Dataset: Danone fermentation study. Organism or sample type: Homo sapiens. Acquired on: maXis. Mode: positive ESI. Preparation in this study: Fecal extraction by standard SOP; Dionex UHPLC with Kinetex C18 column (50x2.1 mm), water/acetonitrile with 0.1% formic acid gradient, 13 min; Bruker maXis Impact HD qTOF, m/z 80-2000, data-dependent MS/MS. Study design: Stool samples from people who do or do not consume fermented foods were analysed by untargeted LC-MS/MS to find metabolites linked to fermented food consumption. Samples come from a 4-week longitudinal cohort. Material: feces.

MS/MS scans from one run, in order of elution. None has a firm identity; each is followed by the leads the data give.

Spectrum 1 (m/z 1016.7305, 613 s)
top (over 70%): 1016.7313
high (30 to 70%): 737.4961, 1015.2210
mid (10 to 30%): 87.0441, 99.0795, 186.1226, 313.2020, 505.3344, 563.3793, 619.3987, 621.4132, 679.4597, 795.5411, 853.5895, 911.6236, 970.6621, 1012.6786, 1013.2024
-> Low-mass fragments fit 87.0441 C4H7O2+. No formula scored well. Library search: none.

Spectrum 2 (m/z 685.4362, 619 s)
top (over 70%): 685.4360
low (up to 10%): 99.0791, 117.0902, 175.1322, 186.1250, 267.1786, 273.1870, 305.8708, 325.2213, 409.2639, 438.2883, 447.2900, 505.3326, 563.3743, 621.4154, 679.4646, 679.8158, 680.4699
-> Ion formula probably C42H63NaO4P+. Another ion of the same compound would help confirm this.

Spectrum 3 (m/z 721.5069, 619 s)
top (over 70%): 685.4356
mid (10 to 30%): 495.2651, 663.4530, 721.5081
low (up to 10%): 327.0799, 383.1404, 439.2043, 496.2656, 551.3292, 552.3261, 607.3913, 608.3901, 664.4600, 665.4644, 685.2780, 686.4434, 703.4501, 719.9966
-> Ion formula probably C44H70N2O4P+. Another ion of the same compound would help confirm this. Some main peaks are unassigned, so the spectrum may be mixed.

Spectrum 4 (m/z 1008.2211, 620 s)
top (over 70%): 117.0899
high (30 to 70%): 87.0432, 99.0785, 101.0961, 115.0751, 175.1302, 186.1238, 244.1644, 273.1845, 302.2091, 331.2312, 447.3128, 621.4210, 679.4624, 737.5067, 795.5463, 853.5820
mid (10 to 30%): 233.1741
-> Low-mass fragments fit 101.0961 C6H13O+, 87.0432 C4H7O2+. No formula scored well. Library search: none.

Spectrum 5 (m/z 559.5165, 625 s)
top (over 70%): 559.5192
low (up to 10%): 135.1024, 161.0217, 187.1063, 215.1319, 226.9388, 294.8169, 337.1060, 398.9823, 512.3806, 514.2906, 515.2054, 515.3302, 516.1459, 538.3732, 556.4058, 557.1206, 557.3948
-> Composition C34H68N2NaO2+; not identified further. Another ion of the same compound would help confirm this.

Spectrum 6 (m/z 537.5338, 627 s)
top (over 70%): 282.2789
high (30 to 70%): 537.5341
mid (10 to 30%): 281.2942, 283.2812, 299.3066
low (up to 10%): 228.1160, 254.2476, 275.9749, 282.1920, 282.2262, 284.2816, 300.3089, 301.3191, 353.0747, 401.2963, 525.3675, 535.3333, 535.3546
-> [M+H]+ of C34H68N2O2; a weak lead is N-[2-(hexadecanoylamino)ethyl]hexadecanamide, CCCCCCCCCCCCCCCC(=O)NCCNC(=O)CCCCCCCCCCCCCCC or something close to it. A better scan would help confirm this.
Annotated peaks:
m/z 281.2942 C18H37N2+
m/z 282.2789 C18H36NO+
m/z 299.3066 C18H39N2O+
m/z 537.5341 C34H69N2O2+ precursor
Structure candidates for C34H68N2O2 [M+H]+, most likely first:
N-[2-(hexadecanoylamino)ethyl]hexadecanamide, CCCCCCCCCCCCCCCC(=O)NCCNC(=O)CCCCCCCCCCCCCCC: 70%
something else: 30%

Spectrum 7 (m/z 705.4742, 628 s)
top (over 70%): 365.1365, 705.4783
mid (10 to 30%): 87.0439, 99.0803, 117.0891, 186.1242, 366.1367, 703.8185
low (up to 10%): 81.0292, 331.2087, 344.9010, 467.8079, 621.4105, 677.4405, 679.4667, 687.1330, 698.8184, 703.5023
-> Low-mass fragments fit 87.0439 C4H7O2+. No formula scored well. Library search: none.

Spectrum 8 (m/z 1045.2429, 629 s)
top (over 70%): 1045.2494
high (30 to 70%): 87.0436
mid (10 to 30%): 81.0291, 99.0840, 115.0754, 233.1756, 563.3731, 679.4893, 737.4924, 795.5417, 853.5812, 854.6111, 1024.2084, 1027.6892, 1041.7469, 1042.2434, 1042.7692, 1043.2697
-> Low-mass fragments fit 115.0754 C6H11O2+, 87.0436 C4H7O2+. No formula scored well. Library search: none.

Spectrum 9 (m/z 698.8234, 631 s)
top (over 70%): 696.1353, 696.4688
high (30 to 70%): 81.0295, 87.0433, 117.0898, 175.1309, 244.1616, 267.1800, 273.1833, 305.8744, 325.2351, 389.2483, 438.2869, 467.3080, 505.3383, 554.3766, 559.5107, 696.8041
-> Low-mass fragments fit 87.0433 C4H7O2+. No formula scored well. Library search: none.

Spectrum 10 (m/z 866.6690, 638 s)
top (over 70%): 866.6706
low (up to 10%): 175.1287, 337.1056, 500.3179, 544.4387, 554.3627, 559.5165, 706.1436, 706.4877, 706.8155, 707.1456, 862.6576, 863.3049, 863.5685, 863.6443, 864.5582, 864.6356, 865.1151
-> Ion formula probably C48H93NNaO10+. Another ion of the same compound would help confirm this.

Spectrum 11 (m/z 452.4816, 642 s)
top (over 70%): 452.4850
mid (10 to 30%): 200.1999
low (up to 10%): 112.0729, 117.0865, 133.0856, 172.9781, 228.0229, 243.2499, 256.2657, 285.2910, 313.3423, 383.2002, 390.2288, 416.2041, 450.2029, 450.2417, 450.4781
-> Likely formula C30H61NO ([M+H]+, ion C30H62NO+).

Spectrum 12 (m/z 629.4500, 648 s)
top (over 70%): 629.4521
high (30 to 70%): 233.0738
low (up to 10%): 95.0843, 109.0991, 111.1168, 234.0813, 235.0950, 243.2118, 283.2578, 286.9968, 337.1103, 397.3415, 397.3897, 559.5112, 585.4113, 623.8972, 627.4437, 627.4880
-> Ion formula probably C37H61N2O6+. A better scan would help confirm this.

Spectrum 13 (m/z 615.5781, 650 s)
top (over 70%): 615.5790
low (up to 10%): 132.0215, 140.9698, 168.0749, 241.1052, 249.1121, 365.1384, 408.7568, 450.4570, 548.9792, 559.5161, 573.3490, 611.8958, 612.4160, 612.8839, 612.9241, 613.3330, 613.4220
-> Ion formula probably C38H76N2NaO2+. Another ion of the same compound would help confirm this.

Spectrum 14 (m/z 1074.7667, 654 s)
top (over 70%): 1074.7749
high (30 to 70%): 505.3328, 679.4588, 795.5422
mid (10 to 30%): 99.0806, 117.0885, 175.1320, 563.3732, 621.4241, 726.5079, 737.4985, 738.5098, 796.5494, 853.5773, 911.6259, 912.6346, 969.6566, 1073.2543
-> Low-mass fragments fit 99.0806 C6H11O+. No formula scored well. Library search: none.

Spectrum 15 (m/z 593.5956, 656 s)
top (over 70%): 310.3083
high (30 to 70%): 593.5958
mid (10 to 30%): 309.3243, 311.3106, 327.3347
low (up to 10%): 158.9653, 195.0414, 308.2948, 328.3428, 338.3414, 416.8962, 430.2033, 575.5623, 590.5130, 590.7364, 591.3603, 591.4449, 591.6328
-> [M+H]+ of C38H76N2O2; probably CCCCCCCCCCCCCCCCCC(=O)NCCNC(=O)CCCCCCCCCCCCCCCCC or a near isomer. Likely class: Fatty Acyls.
Annotated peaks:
m/z 309.3243 C20H41N2+
m/z 310.3083 C20H40NO+
m/z 327.3347 C20H43N2O+
m/z 593.5958 C38H77N2O2+ precursor
Structure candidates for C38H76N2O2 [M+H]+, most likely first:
CCCCCCCCCCCCCCCCCC(=O)NCCNC(=O)CCCCCCCCCCCCCCCCC: 73%
something else: 27%
